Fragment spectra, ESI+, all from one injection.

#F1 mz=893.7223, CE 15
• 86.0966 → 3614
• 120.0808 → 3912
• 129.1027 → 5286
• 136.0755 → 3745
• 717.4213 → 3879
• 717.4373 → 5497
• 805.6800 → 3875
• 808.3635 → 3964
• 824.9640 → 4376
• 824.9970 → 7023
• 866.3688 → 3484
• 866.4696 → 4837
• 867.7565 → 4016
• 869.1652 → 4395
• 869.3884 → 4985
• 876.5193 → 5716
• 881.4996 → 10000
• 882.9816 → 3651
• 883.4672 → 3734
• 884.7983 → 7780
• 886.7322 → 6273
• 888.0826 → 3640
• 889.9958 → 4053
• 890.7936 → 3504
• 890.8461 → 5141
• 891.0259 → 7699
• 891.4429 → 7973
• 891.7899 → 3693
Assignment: Reads as multiply charged ion. This ion alone may not settle the call. Estimated probability 0.90. The spectrum may be mixed. Retention 464 s.

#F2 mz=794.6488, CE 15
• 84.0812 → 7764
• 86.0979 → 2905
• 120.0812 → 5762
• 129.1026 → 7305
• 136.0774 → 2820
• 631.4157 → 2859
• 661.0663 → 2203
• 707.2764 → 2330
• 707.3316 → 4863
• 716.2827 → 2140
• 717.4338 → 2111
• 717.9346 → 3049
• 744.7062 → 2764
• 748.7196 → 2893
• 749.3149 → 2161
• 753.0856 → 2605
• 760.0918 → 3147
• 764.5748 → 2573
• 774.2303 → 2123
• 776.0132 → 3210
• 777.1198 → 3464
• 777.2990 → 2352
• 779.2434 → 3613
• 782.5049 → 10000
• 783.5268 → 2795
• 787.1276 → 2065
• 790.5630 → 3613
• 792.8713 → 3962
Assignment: No annotation. The spectrum may be mixed. Retention 464 s.

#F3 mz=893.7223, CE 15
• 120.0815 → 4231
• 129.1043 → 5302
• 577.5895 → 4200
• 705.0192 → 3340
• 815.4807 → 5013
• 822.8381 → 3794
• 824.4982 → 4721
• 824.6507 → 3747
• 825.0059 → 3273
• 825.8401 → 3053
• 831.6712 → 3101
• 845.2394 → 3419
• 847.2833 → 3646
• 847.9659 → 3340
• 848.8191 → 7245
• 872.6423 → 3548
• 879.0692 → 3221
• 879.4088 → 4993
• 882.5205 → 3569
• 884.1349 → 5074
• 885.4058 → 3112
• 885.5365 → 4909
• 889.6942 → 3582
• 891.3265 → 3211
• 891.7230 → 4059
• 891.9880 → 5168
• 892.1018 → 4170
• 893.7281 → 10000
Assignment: Reads as multiply charged ion. This ion alone may not settle the call. Estimated probability 0.90. The spectrum may be mixed. Retention 465 s.

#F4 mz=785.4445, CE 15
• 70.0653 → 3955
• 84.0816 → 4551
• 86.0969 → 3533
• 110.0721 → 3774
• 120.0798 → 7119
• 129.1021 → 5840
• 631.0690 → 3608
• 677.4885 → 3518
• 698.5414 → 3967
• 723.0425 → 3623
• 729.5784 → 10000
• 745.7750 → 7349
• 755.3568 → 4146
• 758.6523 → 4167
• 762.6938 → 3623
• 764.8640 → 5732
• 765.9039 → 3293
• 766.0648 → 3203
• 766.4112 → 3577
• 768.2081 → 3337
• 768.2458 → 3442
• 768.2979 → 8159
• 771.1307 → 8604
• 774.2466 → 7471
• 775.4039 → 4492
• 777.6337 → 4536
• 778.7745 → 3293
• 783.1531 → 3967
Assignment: No annotation. The spectrum may be mixed. Retention 467 s.

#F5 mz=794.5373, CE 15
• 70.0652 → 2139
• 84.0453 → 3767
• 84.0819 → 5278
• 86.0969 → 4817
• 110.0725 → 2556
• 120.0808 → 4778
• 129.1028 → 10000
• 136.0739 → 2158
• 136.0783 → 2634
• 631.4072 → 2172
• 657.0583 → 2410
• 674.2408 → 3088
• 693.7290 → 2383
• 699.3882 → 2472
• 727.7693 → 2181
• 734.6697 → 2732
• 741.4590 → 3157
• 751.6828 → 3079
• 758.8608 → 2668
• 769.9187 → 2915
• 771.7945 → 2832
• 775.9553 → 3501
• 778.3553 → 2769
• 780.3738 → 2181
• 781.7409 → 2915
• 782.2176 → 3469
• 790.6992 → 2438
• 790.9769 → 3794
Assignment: Reads as multiply charged ion. This ion alone may not settle the call. Estimated probability 0.90. The spectrum may be mixed. Retention 468 s.

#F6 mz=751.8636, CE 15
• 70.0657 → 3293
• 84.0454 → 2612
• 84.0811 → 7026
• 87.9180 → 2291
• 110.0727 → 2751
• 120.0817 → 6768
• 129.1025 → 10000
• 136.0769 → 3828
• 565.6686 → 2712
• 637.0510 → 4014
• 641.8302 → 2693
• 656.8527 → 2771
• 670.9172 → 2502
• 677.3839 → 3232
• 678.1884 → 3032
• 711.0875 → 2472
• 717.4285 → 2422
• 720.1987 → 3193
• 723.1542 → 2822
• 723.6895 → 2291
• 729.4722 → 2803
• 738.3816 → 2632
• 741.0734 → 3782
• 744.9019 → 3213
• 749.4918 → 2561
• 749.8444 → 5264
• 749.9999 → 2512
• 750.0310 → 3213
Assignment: No annotation. The spectrum may be mixed. Retention 470 s.

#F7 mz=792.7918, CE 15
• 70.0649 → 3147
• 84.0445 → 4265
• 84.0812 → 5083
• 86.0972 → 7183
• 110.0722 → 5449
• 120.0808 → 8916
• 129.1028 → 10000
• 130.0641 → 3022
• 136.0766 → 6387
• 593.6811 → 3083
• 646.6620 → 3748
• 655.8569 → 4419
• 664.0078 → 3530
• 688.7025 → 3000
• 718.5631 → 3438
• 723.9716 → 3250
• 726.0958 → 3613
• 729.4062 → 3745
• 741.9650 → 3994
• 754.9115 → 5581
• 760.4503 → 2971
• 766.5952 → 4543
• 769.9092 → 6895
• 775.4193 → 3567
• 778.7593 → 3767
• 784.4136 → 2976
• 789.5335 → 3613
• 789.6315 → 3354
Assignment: No annotation. The spectrum may be mixed. Retention 475 s.

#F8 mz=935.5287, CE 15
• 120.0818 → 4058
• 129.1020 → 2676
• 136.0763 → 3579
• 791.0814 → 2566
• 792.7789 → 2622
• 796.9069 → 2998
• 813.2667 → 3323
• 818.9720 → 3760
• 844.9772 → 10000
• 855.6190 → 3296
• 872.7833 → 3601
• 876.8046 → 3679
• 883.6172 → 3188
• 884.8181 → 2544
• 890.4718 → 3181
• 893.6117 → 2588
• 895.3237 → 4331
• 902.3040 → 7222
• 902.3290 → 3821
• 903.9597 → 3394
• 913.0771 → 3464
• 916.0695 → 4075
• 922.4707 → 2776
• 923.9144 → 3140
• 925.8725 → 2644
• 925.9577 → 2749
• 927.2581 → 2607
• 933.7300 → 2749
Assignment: Losses from the precursor: C2H7N to 890.4718. The spectrum may be mixed. Retention 479 s.

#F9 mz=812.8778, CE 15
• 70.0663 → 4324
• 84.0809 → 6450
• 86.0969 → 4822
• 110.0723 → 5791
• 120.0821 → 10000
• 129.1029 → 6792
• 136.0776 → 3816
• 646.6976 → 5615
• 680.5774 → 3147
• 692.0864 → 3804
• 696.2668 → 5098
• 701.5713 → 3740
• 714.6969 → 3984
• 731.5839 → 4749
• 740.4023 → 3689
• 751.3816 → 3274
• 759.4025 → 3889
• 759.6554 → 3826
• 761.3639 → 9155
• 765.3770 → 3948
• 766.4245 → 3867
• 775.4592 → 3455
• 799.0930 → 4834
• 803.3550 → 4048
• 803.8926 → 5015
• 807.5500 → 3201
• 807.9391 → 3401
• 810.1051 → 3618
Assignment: Not annotated. The spectrum may be mixed. Retention 480 s.

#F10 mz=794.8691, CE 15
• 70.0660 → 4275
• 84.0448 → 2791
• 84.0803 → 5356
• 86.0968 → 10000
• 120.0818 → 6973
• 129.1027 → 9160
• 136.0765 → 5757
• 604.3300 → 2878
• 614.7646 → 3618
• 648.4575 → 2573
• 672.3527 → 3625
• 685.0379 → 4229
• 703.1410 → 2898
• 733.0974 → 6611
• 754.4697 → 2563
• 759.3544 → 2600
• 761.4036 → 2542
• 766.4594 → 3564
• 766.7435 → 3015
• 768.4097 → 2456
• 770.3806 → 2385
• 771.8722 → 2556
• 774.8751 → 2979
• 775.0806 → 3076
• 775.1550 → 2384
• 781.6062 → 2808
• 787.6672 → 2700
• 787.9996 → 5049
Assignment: No confident match or formula. The spectrum may be mixed. Retention 480 s.

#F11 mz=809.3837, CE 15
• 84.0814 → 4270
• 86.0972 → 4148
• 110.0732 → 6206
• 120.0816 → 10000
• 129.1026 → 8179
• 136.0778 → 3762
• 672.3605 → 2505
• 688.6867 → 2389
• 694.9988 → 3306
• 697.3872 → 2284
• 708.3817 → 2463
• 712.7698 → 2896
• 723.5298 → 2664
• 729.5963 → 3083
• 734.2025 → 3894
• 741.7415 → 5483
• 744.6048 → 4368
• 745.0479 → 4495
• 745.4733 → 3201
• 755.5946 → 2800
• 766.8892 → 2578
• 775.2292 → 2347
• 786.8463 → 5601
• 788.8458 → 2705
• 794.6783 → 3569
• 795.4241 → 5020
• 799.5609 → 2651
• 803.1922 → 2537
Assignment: Unassigned. The spectrum may be mixed. Retention 483 s.

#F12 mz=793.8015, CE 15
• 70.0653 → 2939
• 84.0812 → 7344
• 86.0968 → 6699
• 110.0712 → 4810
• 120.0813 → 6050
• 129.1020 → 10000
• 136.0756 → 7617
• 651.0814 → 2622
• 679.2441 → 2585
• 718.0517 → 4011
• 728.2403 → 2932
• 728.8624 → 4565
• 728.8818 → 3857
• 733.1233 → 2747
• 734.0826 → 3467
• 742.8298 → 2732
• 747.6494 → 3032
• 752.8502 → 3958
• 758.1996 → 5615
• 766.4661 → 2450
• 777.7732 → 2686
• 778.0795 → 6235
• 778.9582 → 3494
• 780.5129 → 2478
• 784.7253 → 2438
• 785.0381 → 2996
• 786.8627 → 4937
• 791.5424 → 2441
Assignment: No annotation. The spectrum may be mixed. Retention 483 s.

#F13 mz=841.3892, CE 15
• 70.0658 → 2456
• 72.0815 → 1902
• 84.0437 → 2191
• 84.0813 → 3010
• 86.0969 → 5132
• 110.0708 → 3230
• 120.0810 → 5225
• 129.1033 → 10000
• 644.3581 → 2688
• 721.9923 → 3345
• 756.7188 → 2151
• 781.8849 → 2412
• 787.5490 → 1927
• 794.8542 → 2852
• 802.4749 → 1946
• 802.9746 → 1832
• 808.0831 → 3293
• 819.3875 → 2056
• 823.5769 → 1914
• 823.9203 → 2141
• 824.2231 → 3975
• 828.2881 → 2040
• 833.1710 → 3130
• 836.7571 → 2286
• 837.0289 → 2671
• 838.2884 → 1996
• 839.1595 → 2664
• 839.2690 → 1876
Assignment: Unassigned. The spectrum may be mixed. Retention 484 s.

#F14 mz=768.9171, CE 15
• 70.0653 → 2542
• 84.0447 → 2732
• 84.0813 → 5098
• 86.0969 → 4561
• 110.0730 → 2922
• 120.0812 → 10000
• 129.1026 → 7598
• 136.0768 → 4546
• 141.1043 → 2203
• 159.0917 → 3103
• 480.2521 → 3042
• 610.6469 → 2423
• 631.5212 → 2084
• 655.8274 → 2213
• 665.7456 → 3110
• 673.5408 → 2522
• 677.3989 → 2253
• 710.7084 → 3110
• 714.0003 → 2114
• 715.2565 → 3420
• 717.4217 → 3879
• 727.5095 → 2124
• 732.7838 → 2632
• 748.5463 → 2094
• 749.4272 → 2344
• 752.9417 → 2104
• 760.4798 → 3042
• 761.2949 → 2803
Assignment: No annotation. The spectrum may be mixed. Retention 486 s.

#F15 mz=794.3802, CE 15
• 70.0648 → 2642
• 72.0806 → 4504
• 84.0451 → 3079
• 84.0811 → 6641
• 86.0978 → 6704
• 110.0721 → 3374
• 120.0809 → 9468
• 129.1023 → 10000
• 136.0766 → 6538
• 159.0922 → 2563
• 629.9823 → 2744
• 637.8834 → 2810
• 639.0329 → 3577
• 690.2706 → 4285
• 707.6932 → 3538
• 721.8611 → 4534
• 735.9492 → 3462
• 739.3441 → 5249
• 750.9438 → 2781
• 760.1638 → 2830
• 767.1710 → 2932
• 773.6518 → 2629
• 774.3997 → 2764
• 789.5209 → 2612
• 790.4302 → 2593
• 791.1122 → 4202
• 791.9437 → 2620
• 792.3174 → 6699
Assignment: Unknown. The spectrum may be mixed. Retention 486 s.

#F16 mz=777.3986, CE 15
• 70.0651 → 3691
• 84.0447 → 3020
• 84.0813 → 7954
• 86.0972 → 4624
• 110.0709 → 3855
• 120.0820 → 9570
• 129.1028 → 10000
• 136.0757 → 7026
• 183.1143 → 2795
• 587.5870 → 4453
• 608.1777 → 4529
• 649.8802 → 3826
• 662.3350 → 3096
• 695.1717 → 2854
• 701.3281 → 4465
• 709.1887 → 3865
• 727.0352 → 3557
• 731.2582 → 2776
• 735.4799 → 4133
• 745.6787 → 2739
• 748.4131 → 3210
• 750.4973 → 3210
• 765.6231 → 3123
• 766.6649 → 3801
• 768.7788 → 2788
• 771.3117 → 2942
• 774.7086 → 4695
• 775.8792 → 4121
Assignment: No confident match or formula. The spectrum may be mixed. Retention 486 s.

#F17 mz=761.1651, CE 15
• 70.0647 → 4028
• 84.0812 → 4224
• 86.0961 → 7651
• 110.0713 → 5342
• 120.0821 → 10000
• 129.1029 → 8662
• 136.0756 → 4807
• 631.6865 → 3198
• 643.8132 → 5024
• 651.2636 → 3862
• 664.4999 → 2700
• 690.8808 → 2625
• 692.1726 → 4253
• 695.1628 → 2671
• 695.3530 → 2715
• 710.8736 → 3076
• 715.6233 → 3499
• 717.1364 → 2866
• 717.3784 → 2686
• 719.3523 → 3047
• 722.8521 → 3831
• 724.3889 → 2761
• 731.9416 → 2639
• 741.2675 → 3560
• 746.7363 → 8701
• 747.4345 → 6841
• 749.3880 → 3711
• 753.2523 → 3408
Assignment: No confident match or formula. The spectrum may be mixed. Retention 488 s.

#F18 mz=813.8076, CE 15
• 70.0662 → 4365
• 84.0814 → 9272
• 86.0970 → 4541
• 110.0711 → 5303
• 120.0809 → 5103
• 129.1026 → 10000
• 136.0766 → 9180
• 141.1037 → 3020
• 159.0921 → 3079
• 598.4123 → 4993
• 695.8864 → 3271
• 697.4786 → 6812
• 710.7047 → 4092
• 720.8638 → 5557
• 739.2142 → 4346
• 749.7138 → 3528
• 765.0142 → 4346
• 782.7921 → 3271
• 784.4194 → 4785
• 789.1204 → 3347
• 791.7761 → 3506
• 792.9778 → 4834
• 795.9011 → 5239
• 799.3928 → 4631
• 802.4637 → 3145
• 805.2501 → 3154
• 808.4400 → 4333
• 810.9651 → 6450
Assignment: No annotation. The spectrum may be mixed. Retention 491 s.

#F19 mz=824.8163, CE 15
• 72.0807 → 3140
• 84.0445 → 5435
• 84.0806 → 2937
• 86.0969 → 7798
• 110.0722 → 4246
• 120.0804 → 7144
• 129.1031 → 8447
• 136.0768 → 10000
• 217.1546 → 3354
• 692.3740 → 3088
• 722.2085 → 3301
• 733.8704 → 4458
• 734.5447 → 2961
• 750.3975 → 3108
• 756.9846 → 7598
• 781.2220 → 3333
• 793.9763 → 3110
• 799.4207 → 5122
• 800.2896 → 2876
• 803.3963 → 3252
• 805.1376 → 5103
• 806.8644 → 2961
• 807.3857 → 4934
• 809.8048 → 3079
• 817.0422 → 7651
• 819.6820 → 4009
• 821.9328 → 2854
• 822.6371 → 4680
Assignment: No annotation. The spectrum may be mixed. Retention 496 s.

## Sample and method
MS platform: Waters SYNAPT G2-S
